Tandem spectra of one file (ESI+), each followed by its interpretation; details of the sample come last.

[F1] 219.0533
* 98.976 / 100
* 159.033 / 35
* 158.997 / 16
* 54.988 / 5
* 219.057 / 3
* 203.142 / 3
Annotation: Likely metal adduct ion. (p = 0.60). Observed at 0.1 min.

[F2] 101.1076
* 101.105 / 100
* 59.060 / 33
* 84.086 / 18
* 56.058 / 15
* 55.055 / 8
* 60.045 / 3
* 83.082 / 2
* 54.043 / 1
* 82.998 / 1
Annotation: Mass differences fit C3H6 to 59.060. Low-mass fragments fit 59.060 C2H7N2+, 55.055 C4H7+. Observed at 0.1 min.

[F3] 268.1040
* 268.106 / 100 "precursor"
* 136.062 / 92 "C5H6N5+ (loss of C5H8O4)"
* 251.188 / 17
* 207.984 / 9
* 207.945 / 8
* 209.167 / 8
* 185.961 / 8
* 88.113 / 6
* 143.158 / 6
* 209.076 / 6
* 152.104 / 4
* 119.034 / 4 "C4H7O4+ (loss of C6H7N5)"
* 126.092 / 4 "C7H12NO+ (loss of C3H2N4O3)"
* 59.053 / 4
* 194.120 / 3
* 208.101 / 3
* 195.104 / 3
* 124.121 / 3
* 123.116 / 2
* 147.963 / 2
* 195.119 / 2
* 117.091 / 2
* 84.083 / 2
* 185.164 / 2
* 251.156 / 2
* 191.971 / 2
Annotation: Ion formula probably C10H14N5O4+. (p = 0.69). Observed at 0.4 min.
Ranked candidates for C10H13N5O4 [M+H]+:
  Adenosine, Nc1ncnc2c1ncn2C1OC(CO)C(O)C1O: 22%
  none of these: 78%

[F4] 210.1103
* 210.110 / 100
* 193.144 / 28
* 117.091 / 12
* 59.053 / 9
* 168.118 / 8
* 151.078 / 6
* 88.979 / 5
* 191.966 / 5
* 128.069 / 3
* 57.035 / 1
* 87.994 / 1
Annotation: Ion formula probably C9H17NNaO3+. This ion alone may not settle the call. Observed at 0.4 min.

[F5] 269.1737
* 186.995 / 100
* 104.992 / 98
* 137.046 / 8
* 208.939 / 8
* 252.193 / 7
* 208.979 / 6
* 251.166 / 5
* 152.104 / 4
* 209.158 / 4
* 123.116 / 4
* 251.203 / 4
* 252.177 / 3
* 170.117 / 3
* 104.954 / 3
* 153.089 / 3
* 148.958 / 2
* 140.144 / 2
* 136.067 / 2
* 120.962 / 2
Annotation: Ion formula probably C15H25O4+. This spectrum alone may not be enough to confirm it. Some main peaks are unassigned, so the spectrum may be mixed. Observed at 0.4 min.

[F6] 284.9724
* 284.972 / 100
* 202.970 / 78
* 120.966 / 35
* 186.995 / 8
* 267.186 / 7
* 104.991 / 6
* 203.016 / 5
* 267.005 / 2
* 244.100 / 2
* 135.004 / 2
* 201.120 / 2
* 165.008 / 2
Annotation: Likely inorganic or metal-containing ion. (p = 0.80). Observed at 0.4 min.

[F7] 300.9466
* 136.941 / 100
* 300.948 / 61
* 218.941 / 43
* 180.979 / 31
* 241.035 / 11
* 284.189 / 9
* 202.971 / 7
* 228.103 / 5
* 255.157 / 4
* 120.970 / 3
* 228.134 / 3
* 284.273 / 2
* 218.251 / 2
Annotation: Likely inorganic or metal-containing ion. (p = 0.80). Observed at 0.4 min.

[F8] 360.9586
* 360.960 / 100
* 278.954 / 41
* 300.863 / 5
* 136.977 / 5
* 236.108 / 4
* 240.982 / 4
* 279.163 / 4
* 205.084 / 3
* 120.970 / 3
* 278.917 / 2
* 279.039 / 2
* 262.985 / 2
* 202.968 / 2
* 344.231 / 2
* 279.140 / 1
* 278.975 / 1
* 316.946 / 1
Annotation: Likely inorganic or metal-containing ion. (p = 0.80). Observed at 0.4 min.

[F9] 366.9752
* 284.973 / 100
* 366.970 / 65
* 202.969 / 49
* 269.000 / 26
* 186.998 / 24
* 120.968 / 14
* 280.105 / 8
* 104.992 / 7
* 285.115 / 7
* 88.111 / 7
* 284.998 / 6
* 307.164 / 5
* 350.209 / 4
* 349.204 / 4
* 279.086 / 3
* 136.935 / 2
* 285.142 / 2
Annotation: Likely inorganic or metal-containing ion. (p = 0.80). Observed at 0.4 min.

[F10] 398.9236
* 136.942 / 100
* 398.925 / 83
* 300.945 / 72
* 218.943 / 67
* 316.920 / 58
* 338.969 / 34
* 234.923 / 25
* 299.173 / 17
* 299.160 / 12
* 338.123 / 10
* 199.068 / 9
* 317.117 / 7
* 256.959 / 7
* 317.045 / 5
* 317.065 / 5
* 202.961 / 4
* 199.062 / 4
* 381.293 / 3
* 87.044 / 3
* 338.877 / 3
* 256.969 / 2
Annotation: Likely inorganic or metal-containing ion. (p = 0.80). Observed at 0.4 min.

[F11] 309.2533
* 309.255 / 100 "precursor"
* 236.164 / 26 "C14H22NO2+ (loss of C4H11N)"
* 292.204 / 17
* 123.117 / 12 "C9H15+ (loss of C9H18N2O2)"
* 208.169 / 2 "C13H22NO+ (loss of C5H11NO)"
* 170.118 / 2 "C9H16NO2+ (loss of C9H17N)"
* 81.071 / 1
* 209.129 / 1 "C11H17N2O2+ (loss of C7H16)"
* 84.083 / 1
* 208.146 / 1
* 190.162 / 1
* 110.062 / 1
* 218.131 / 1
* 191.114 / 1
* 58.070 / 1
Annotation: Ion formula probably C18H33N2O2+. (p = 0.74). Observed at 0.4 min.

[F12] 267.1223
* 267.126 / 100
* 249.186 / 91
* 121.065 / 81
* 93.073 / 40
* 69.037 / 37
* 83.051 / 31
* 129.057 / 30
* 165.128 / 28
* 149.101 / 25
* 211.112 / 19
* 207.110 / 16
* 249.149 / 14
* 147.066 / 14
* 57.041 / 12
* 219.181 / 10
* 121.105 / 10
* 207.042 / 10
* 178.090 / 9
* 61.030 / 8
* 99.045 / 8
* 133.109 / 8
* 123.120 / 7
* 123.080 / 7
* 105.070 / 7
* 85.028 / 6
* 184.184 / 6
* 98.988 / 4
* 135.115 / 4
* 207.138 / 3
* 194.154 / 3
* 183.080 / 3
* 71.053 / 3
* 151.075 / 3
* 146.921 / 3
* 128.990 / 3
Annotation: Mass differences fit C6H10O4 to 121.065. Low-mass fragments fit 99.045 C5H7O2+, 85.028 C4H5O2+, 83.051 C5H7O+. Observed at 0.5 min.

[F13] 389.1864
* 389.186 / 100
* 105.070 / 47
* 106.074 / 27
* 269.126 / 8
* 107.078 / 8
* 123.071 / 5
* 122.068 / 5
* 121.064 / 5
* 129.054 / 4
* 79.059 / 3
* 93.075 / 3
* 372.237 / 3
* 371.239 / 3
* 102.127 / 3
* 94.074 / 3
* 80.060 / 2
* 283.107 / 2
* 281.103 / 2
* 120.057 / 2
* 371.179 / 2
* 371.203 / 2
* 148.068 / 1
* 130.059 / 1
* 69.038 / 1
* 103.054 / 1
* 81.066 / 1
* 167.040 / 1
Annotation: Low-mass fragments fit 105.070 C8H9+, 102.127 C6H16N+. Observed at 0.5 min.

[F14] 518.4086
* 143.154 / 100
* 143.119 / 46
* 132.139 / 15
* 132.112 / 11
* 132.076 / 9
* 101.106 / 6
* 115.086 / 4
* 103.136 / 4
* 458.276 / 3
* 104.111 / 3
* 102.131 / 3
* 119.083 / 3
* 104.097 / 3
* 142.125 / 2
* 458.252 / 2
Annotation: Low-mass fragments fit 143.154 C8H19N2+, 132.139 C7H18NO+, 101.106 C5H13N2+. Observed at 0.5 min.

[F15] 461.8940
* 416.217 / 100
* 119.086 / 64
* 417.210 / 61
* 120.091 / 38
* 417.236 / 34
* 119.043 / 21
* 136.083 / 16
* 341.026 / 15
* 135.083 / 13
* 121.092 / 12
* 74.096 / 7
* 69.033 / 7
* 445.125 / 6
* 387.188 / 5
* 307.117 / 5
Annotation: Low-mass fragments fit 119.086 C9H11+, 74.096 C4H12N+. Observed at 0.6 min.

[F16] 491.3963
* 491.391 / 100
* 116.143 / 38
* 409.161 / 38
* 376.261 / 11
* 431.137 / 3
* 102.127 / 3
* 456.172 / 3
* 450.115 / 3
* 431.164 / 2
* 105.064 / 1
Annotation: Low-mass fragments fit 116.143 C7H18N+, 102.127 C6H16N+. Observed at 0.6 min.

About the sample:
Run type: pooled QC
Project: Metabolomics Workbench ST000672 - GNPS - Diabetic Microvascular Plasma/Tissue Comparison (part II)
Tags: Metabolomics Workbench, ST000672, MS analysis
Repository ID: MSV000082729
